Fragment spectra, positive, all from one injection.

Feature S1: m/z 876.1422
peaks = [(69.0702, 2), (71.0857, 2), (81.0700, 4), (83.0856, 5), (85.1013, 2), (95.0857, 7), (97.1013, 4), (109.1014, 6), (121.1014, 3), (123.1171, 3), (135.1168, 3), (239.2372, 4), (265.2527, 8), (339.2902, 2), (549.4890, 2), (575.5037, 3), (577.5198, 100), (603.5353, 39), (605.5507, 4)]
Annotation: Small ions: 109.1014 C8H13+, 95.0857 C7H11+.

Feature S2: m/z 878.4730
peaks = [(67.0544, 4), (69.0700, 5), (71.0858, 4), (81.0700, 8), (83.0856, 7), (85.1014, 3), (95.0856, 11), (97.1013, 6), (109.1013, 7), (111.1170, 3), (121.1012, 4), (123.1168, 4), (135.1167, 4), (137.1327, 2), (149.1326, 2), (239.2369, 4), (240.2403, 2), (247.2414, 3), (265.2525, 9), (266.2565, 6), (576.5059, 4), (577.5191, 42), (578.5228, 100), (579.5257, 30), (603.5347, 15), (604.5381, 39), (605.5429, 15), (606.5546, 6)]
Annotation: Small ions: 109.1013 C8H13+, 97.1013 C7H13+, 95.0856 C7H11+, 83.0856 C6H11+, 81.0700 C6H9+.

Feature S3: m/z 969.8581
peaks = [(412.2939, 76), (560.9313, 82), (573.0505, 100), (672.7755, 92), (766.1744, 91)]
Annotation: Ion formula probably C61H113N2O6+. This ion alone may not settle the call. Some main peaks are unassigned, so the spectrum may be mixed.

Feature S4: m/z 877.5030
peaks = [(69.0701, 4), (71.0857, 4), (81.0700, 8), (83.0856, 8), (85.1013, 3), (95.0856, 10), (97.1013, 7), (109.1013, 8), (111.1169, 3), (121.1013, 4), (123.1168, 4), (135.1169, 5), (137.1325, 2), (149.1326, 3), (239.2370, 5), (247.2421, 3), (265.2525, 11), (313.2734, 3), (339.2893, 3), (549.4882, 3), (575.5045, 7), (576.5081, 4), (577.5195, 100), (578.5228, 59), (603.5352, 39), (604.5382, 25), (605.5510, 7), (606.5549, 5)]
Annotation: Small ions: 109.1013 C8H13+, 97.1013 C7H13+, 95.0856 C7H11+, 83.0856 C6H11+, 81.0700 C6H9+.

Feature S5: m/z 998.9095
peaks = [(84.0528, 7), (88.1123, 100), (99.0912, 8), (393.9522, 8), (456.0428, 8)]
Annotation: Small ions: 99.0912 C5H11N2+, 88.1123 C5H14N+.

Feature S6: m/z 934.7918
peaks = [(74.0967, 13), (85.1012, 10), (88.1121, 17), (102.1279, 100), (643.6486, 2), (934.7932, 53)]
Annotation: Small ions: 102.1279 C6H16N+, 88.1121 C5H14N+, 85.1012 C6H13+, 74.0967 C4H12N+.

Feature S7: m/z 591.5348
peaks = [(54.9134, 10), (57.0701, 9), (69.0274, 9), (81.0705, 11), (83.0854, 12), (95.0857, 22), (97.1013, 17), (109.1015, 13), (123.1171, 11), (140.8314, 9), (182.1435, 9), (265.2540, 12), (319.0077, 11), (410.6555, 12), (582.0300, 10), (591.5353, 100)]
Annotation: Ion formula probably C38H71O4+.

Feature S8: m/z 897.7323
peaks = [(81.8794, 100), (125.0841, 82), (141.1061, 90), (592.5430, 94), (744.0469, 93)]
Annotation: Composition C55H102KO6+; not identified further. This ion alone may not settle the call.

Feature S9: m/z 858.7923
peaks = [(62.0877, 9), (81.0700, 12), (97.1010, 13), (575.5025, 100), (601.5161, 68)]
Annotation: Ion C55H104NO5+, likely [M+NH4]+ of C55H100O5; structure open. Class: Glycerolipids.

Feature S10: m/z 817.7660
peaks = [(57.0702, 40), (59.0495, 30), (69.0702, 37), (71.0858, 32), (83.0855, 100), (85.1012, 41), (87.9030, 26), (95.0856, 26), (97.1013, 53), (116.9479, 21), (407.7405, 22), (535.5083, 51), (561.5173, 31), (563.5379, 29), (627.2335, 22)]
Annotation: Ion formula probably C53H101O5+. Class: Glycerolipids.

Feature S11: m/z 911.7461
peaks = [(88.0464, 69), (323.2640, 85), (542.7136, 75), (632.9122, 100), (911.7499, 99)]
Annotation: Composition C56H104KO6+; not identified further. This ion alone may not settle the call. Some main peaks are unassigned, so the spectrum may be mixed.

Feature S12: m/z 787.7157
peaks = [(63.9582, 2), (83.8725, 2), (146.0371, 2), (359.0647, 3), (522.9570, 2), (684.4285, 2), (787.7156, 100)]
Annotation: Composition C49H96NaO5+; not identified further. This ion alone may not settle the call.

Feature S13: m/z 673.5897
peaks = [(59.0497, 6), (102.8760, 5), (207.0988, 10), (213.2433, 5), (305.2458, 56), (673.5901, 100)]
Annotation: Likely the lipid CE 18:1 (C45H78O2, [M+Na]+).

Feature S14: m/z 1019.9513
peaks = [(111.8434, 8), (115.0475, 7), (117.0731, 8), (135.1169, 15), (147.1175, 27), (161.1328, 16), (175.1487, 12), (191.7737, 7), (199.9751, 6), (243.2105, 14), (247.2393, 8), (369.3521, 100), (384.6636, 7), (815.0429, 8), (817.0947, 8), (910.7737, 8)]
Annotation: Small ions: 161.1328 C12H17+, 147.1175 C11H15+, 135.1169 C10H15+.

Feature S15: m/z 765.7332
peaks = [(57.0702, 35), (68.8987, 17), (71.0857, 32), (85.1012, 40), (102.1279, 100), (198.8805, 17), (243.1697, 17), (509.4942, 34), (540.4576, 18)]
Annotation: Ion formula probably C49H97O5+. Some main peaks are unassigned, so the spectrum may be mixed.

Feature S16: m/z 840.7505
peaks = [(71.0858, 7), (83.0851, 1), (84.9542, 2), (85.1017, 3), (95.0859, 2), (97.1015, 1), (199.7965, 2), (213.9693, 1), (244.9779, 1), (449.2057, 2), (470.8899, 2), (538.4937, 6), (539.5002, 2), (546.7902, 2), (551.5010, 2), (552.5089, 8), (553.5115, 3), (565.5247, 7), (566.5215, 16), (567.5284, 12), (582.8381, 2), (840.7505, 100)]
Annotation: Small ions: 97.1015 C7H13+, 95.0859 C7H11+, 85.1017 C6H13+, 83.0851 C6H11+, 71.0858 C5H11+.

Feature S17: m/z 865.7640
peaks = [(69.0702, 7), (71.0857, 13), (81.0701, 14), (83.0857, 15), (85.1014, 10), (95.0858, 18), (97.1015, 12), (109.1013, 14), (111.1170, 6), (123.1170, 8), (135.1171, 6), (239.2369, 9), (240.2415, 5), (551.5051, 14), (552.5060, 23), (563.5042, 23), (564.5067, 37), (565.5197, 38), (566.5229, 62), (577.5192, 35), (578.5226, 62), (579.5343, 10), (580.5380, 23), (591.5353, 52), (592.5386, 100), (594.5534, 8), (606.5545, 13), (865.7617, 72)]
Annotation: Ion formula probably C55H102NaO5+.

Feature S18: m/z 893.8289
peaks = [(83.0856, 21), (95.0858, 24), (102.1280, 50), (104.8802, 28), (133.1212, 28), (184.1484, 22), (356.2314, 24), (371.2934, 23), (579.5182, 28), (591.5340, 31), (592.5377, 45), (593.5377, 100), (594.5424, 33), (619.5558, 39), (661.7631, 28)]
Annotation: Ion formula probably C55H109N2O6+. This ion alone may not settle the call.

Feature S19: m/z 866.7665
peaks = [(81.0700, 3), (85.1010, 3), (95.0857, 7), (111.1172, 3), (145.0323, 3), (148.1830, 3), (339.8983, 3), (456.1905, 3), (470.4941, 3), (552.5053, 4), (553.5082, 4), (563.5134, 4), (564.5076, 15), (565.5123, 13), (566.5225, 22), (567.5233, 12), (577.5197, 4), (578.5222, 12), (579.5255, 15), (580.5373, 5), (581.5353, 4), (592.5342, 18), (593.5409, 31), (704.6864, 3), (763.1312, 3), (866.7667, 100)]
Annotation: Small ions: 111.1172 C8H15+, 95.0857 C7H11+, 85.1010 C6H13+, 81.0700 C6H9+.

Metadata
Organism or sample type: Homo sapiens
Instrument: Thermo Q Exactive Orbitrap
Preparation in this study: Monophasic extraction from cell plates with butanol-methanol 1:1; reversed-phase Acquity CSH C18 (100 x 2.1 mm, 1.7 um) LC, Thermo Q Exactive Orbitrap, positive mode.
Sample: material: prostate cancer cells; extract: butanol-methanol 1:1; genotype: wild type control; strain: 22Rv1; condition: 22rv1_CTL
Title: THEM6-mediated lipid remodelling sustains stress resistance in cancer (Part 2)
